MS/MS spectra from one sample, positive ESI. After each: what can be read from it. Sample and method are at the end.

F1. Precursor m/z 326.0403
strong (>30%): 162.058 233.040 246.047 [C10H8N5OS+ (loss of CH4O2S)] 260.027 261.035 264.006 279.999 282.031 295.023 308.030 [C11H10N5O2S2+ (loss of H2O)] 326.041 [C11H12N5O3S2+ (precursor)]
medium (5-30%): 232.032 234.042 238.042 252.004 265.011 279.028 281.004
ID: The ion is C11H12N5O3S2+. Estimated probability 0.95. Elutes at 2.7 min.

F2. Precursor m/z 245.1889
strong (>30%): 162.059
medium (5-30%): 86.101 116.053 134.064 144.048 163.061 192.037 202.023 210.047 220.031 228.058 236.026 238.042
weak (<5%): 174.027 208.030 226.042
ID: The ion is C12H25N2O3+. This scan alone may not settle the call. Much of the strong signal is not assigned to this ion. Elutes at 2.8 min.

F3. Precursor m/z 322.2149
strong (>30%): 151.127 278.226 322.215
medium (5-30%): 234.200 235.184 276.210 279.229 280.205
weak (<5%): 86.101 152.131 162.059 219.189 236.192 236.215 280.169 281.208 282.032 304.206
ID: Neutral losses: C2H2O to 280.205, CO2 to 278.226, CH2O2 to 276.210. Elutes at 2.8 min.

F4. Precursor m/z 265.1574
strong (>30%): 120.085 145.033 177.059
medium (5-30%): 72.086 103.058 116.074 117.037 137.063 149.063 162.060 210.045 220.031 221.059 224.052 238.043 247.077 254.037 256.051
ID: Likely formula C14H20N2O3 ([M+H]+, ion C14H21N2O3+). Much of the strong signal is not assigned to this ion. Elutes at 2.8 min.

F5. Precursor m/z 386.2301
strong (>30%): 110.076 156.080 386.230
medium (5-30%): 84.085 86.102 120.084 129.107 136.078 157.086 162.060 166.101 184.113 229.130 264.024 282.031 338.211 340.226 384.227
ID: Best ion formula, uncertain: C18H32N3O6+. This scan alone may not settle the call. Elutes at 2.8 min.

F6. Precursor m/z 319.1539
strong (>30%): 259.122 [C13H15N4O2+ (loss of CH4N2O)] 277.133 [C13H17N4O3+ (loss of CH2N2)] 302.127 [C14H16N5O3+ (loss of NH3)]
medium (5-30%): 132.048 150.059 151.065 151.127 231.080 233.144 260.122 278.135 278.226 284.118 319.151 [C14H19N6O3+ (precursor)]
weak (<5%): 140.086 230.096 235.184 280.205
ID: Best ion formula, uncertain: C14H19N6O3+. This scan alone may not settle the call. Estimated probability 0.75. Elutes at 2.9 min.

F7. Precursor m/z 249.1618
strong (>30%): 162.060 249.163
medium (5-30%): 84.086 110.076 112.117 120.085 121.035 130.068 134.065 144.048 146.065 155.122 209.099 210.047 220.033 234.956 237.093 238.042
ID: Not annotated. Elutes at 2.9 min.

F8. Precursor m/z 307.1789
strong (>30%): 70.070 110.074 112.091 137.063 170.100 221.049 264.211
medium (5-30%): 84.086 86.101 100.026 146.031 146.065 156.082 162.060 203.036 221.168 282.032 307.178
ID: Unknown. Elutes at 2.9 min.

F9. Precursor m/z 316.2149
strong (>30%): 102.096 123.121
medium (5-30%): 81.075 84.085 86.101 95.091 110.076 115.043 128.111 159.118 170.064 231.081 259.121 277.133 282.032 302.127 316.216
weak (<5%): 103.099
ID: The ion is C16H30NO5+. This scan alone may not settle the call. Much of the strong signal is not assigned to this ion. Elutes at 2.9 min.

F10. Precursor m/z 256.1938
strong (>30%): 220.173 238.183 [C14H24NO2+ (loss of H2O)] 256.194 [C14H26NO3+ (precursor)]
medium (5-30%): 221.176 239.187
weak (<5%): 105.063 108.087 132.048 234.953
ID: Likely formula C14H25NO3 ([M+H]+, ion C14H26NO3+). This scan alone may not settle the call. Estimated probability 0.84. Elutes at 2.9 min.

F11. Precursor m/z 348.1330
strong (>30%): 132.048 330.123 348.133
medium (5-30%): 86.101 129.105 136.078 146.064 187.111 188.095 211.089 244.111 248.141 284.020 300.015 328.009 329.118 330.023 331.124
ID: Neutral losses: H2O to 330.123. Elutes at 3.0 min.

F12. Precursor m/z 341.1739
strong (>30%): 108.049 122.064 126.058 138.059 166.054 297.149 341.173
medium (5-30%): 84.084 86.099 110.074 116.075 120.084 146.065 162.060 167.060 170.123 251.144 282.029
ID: Likely metal adduct ion. Estimated probability 0.56. Elutes at 3.0 min.

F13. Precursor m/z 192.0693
strong (>30%): 128.053 [C6H10NS+ (loss of CH2O2 + H2O)] 146.064 [C6H12NOS+ (loss of CH2O2)]
medium (5-30%): 118.069 [C5H12NS+ (loss of C2H2O3)] 132.049 [C5H10NOS+ (loss of C2H4O2)] 147.067
weak (<5%): 129.054
ID: [M+H]+ of C7H13NO3S; best candidate, uncertain: N-acetyl-dl-methionine, CSCCC(NC(C)=O)C(=O)O. Estimated probability 0.52. Elutes at 3.0 min.
Structure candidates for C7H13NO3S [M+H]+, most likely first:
- N-acetyl-dl-methionine, CSCCC(NC(C)=O)C(=O)O 52%
- CC(=O)CNC(CCS)C(=O)O 5%
- none of these 43%

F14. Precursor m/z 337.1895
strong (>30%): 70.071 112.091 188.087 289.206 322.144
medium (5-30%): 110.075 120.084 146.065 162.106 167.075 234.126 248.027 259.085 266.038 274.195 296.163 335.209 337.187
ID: Reads as calcium adduct ion (CaC18H33OS+). Estimated probability 0.52. Elutes at 3.0 min.

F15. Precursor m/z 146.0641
strong (>30%): 128.054 [C6H10NS+ (loss of H2O)] 146.064 [C6H12NOS+ (precursor)]
medium (5-30%): 91.058 [C4H11S+ (loss of C2HNO)] 105.048 117.061 118.070 [C5H12NS+ (loss of CO)] 129.052 130.067
weak (<5%): 101.042 [C5H9S+ (loss of CH3NO)] 130.045 132.049 [C5H10NOS+ (loss of CH2)]
ID: Likely formula C6H11NOS ([M+H]+, ion C6H12NOS+). This scan alone may not settle the call. Estimated probability 0.81. Elutes at 3.0 min.

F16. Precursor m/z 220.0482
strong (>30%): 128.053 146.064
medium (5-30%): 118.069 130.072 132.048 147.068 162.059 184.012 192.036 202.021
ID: Ranked ion formulas (unconfirmed): C8H14NO2S2+ (score 0.33, explains 50%). Elutes at 3.1 min.

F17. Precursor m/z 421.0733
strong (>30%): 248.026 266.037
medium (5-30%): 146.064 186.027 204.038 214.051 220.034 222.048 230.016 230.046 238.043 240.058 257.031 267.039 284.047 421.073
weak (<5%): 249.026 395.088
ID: Ranked ion formulas (unconfirmed): C18H17N2O8S+ (score 0.08, explains 97%). Elutes at 3.1 min.

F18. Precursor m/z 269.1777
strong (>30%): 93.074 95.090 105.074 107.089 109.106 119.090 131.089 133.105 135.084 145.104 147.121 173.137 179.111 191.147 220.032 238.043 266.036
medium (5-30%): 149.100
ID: Best ion formula, uncertain: C15H25O4+. This scan alone may not settle the call. Much of the strong signal is not assigned to this ion. Elutes at 3.1 min.

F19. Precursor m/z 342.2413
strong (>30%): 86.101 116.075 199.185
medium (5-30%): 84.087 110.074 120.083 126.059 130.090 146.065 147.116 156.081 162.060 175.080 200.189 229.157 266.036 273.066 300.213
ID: Best ion formula, uncertain: C17H32N3O4+. Much of the strong signal is not assigned to this ion. Elutes at 3.1 min.

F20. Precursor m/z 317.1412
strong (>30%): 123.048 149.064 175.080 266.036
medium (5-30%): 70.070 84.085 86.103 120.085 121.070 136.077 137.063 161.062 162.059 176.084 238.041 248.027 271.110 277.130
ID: Best ion formula, uncertain: C18H21O5+. This scan alone may not settle the call. Much of the strong signal is not assigned to this ion. Elutes at 3.2 min.

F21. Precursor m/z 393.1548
strong (>30%): 216.091 240.091 300.112 [C14H14N5O3+ (loss of C2H7NO3)]
medium (5-30%): 70.071 86.101 110.075 120.086 130.090 136.079 185.168 217.096 230.109 241.091 246.105 266.035 272.117 279.138 301.113
ID: Likely formula C16H20N6O6 ([M+H]+, ion C16H21N6O6+). This scan alone may not settle the call. Estimated probability 0.76. Elutes at 3.2 min.
Structure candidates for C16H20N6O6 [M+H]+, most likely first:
- COC(=O)NC(C(=O)OC)C(O)Cc1c(C)nc2n(C)c3nc[nH]c3c(=O)n12 39%
- none of these 61%

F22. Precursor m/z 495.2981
strong (>30%): 495.298 [C28H39N4O4+ (precursor)]
medium (5-30%): 112.116 129.142 155.122 225.095 350.178 [C22H24NO3+ (loss of C6H15N3O)] 421.215 [C25H29N2O4+ (loss of C3H10N2)] 452.257 [C26H34N3O4+ (loss of C2H5N)] 466.272 [C27H36N3O4+ (loss of CH3N)] 467.275 478.272 [C28H36N3O4+ (loss of NH3)]
weak (<5%): 100.080 229.205 253.088 [C16H13O3+] 271.100 422.218 453.258 479.275
ID: Likely formula C28H38N4O4 ([M+H]+, ion C28H39N4O4+). Estimated probability 0.77. Elutes at 3.2 min.
Structure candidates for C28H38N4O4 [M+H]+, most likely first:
- O=C1CC2NCCCNCCCCN(CCCN1)C(=O)CCc1ccc(O)c(c1)Oc1ccc2cc1 (in silico) 17%
- none of these 83%

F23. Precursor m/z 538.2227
strong (>30%): 206.121 [C9H20NO2S+] 294.221 458.268 [C25H36N3O5+ (loss of SO3)]
medium (5-30%): 207.124 222.116 [C9H20NO3S+] 223.148 241.041 277.194 292.205 293.189 295.223 302.072 [C12H16NO6S+] 310.216 441.240 [C25H33N2O5+ (loss of H3NO3S)] 459.270
weak (<5%): 72.086 223.122 278.198
ID: Likely formula C25H35N3O8S ([M+H]+, ion C25H36N3O8S+). Estimated probability 0.85. Elutes at 3.2 min.

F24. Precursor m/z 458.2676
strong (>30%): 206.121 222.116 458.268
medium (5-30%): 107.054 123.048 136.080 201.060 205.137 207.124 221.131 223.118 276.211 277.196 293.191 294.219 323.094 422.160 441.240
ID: Likely formula C25H35N3O5 ([M+H]+, ion C25H36N3O5+). Elutes at 3.2 min.

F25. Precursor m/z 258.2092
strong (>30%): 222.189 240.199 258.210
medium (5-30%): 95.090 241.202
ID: Best ion formula, uncertain: C14H28NO3+. This scan alone may not settle the call. Elutes at 3.3 min.

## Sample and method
Organism: Mus musculus
Instrument: impact
Preparation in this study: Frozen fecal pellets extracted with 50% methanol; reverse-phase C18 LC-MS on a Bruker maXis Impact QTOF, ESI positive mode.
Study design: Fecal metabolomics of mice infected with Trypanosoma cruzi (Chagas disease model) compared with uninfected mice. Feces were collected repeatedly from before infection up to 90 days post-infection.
Method: LC-MS C18 positive ESI, maXis Impact
Time: day 35 post-infection
Treatment: Trypanosoma cruzi infection (CL+Luc)
Latitude and longitude as deposited: 32.84 N, 117.26 W
Infection phase: post
Health: Chagas disease (infected)
Extract: 50% methanol
Material: feces
